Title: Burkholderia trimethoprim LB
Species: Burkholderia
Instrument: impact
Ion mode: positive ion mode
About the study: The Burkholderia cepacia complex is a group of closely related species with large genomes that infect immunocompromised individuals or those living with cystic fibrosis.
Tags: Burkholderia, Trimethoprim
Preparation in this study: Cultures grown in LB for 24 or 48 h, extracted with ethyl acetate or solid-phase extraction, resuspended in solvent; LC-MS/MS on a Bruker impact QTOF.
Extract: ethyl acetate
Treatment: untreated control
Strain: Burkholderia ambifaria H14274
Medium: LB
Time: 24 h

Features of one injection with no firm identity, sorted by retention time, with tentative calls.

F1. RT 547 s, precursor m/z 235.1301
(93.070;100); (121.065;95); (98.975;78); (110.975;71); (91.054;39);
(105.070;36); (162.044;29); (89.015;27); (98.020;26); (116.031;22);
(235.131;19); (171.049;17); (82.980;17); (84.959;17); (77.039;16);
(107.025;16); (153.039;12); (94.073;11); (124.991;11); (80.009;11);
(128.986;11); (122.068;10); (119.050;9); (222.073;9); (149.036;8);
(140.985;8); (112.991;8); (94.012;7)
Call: Ion formula probably C12H20NaO3+. The call may need more than this one scan. Some main peaks are unassigned, so the spectrum may be mixed.

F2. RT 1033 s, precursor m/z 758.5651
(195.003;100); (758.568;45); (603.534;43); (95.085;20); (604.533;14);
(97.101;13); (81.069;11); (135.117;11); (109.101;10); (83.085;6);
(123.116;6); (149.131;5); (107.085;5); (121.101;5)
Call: Fragments with one fitting formula: 135.117 C10H15+, 123.116 C9H15+, 109.101 C8H13+, 107.085 C8H11+, 97.101 C7H13+, 95.085 C7H11+, 83.085 C6H11+, 81.069 C6H9+.

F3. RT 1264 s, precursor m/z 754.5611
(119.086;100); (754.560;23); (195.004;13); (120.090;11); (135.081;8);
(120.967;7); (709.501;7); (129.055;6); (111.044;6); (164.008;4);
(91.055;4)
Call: Fragments with one fitting formula: 129.055 C6H9O3+, 119.086 C9H11+, 111.044 C6H7O2+.

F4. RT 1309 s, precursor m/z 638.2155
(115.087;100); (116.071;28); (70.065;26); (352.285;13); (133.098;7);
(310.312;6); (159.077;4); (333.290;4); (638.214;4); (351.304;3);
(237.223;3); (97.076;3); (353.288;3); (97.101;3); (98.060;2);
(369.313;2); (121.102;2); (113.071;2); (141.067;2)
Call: Fragments with one fitting formula: 116.071 C5H10NO2+, 115.087 C5H11N2O+, 70.065 C4H8N+.
